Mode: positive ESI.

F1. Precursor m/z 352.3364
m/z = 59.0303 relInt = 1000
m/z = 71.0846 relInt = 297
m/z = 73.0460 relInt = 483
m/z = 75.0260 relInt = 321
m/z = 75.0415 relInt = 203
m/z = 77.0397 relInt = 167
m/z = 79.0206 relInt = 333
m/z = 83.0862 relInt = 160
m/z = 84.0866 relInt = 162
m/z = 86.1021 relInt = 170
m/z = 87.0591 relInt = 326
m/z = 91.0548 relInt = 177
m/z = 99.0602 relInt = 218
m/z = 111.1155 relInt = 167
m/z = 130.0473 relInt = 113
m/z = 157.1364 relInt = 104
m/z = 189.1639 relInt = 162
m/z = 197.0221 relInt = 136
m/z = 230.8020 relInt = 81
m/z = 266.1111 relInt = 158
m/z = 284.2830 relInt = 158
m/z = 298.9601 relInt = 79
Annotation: By mass alone: 111.1155 C8H15+, 71.0846 C5H11+. No formula scored well. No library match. Retention time: 6.2 min.

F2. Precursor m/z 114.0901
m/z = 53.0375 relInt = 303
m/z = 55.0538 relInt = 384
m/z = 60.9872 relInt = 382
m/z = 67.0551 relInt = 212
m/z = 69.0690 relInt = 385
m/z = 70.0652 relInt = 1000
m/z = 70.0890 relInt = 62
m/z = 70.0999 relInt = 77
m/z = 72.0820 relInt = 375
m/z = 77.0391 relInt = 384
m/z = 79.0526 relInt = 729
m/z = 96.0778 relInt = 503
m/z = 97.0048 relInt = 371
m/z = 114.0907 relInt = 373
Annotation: Ion C6H12NO+, likely [M+H]+ of C6H11NO; structure open. Confidence 0.81. Retention time: 6.2 min.
Assigned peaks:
114.0907 precursor
79.0526 C6H7+ (loss of H2O + NH3)
70.0652 C4H8N+ (loss of C2H4O)
69.0690 C5H9+ (loss of CH3NO)
55.0538 C4H7+ (loss of C2H5NO)
53.0375 C4H5+ (loss of C2H7NO)
Structure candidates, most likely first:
0.15 Caprolactam, OC1=NCCCCC1 as [M+H]+
0.07 Leucine, CC(C)CC(N)C(=O)O as [M+H-H2O]+
0.78 none of these

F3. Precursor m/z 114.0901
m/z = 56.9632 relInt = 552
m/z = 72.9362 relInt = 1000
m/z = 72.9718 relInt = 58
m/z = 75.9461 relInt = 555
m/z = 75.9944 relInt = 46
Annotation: Ion formula C6H12NO+; adduct and structure open. A better scan would help confirm this. Some main peaks are unassigned, so the spectrum may be mixed. Retention time: 6.3 min.

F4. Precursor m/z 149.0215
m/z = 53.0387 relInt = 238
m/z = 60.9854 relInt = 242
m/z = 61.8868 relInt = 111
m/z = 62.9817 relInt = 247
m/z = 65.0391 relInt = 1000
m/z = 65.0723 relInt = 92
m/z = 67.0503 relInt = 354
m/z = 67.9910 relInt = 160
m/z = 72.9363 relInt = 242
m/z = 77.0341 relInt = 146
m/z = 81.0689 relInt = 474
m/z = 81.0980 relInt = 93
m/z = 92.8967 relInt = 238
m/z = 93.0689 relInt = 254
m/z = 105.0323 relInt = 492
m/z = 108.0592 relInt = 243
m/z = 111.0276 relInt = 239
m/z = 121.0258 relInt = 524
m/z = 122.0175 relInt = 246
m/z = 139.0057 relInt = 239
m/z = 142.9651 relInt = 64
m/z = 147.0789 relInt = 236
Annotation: Best ion formula, uncertain: C8H5O3+. Some main peaks are unassigned, so the spectrum may be mixed. Retention time: 6.3 min.

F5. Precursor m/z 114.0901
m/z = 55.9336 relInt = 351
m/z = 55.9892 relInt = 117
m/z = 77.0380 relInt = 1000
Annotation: Best ion formula, uncertain: C6H12NO+. Some main peaks are unassigned, so the spectrum may be mixed. Retention time: 6.2 min.

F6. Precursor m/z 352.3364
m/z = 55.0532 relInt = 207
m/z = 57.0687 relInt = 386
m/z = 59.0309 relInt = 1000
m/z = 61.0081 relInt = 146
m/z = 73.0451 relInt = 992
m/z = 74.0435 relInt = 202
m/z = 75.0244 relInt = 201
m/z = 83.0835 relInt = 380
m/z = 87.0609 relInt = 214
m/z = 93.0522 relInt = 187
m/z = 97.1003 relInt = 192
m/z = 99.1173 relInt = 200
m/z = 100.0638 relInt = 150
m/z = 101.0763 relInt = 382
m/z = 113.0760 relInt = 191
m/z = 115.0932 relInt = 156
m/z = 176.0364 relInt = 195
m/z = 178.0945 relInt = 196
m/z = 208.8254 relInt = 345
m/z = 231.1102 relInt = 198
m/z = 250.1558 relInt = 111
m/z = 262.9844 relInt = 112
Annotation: By mass alone: 97.1003 C7H13+, 57.0687 C4H9+, 55.0532 C4H7+. No formula scored well. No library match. Retention time: 6.2 min.

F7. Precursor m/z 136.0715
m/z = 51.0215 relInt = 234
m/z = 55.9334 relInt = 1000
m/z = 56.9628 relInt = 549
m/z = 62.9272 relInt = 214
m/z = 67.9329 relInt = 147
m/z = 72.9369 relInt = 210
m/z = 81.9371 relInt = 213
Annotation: Best ion formula, uncertain: C6H11NNaO+. Another ion of the same compound would help confirm this. Some main peaks are unassigned, so the spectrum may be mixed. Retention time: 6.2 min.

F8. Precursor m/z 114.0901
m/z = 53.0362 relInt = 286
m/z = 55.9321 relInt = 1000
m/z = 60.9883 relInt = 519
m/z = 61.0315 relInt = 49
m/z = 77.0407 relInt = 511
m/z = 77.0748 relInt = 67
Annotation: Best ion formula, uncertain: C6H12NO+. A better scan would help confirm this. Some main peaks are unassigned, so the spectrum may be mixed. Retention time: 6.2 min.

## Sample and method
Source: Brachypodium distachyon
Instrument: 6520 Quadrupole Time-of-Flight LC/MS
Study design: Brachypodium distachyon was grown semihydroponically with or without Pseudomonas fluorescens SBW25 and with or without iron in the watering solution. The growth solution (exometabolome) was analysed to see how iron deprivation and the bacterium change exuded metabolites such as phytosiderophores.
Strain: Bd21 and SBW25
Material: plant growth solution
Dataset: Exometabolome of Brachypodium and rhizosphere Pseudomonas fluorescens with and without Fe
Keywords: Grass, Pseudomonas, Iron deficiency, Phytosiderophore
